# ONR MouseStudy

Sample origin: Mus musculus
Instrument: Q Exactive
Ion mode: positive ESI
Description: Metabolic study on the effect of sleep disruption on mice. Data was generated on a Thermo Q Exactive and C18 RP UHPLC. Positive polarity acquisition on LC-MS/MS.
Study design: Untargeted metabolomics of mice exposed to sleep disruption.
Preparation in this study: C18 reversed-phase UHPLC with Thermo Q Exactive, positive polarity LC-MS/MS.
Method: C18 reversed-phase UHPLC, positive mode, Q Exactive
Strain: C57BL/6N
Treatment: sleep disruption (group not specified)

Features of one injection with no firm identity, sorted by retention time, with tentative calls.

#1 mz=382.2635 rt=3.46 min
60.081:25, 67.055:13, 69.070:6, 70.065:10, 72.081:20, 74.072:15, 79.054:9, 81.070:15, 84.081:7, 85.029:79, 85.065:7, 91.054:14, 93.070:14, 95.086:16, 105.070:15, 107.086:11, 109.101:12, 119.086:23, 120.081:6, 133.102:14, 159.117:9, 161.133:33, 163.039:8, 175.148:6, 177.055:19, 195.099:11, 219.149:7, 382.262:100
Fragments with one fitting formula: 161.133 C12H17+, 159.117 C12H15+, 133.102 C10H13+, 120.081 C8H10N+, 119.086 C9H11+, 109.101 C8H13+, 107.086 C8H11+, 105.070 C8H9+, 95.086 C7H11+, 93.070 C7H9+, 91.054 C7H7+, 85.029 C4H5O2+, 84.081 C5H10N+, 81.070 C6H9+, 79.054 C6H7+, 74.072 C2H8N3+, 72.081 C4H10N+, 70.065 C4H8N+, 69.070 C5H9+, 67.055 C5H7+, 60.081 C3H10N+. No formula scored well. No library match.

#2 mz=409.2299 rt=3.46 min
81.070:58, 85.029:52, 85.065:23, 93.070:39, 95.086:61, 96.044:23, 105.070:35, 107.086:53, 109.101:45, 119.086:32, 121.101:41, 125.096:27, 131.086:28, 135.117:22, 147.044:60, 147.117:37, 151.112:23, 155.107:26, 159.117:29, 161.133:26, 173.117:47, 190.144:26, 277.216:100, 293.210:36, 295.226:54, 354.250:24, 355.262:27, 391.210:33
Fragments with one fitting formula: 161.133 C12H17+, 159.117 C12H15+, 155.107 C9H15O2+, 151.112 C10H15O+, 147.117 C11H15+, 135.117 C10H15+, 131.086 C10H11+, 121.101 C9H13+, 119.086 C9H11+, 109.101 C8H13+, 107.086 C8H11+, 105.070 C8H9+, 95.086 C7H11+, 93.070 C7H9+, 85.029 C4H5O2+, 81.070 C6H9+. No formula scored well. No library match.

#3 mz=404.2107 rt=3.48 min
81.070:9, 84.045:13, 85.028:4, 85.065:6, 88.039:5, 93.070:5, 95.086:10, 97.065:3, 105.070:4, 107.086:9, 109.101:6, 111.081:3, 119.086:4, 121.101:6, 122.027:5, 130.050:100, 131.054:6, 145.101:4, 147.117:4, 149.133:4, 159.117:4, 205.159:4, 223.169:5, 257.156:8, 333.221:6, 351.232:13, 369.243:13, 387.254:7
Fragments with one fitting formula: 130.050 C5H8NO3+, 121.101 C9H13+, 109.101 C8H13+, 107.086 C8H11+, 95.086 C7H11+, 93.070 C7H9+, 84.045 C4H6NO+, 81.070 C6H9+. No formula scored well. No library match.
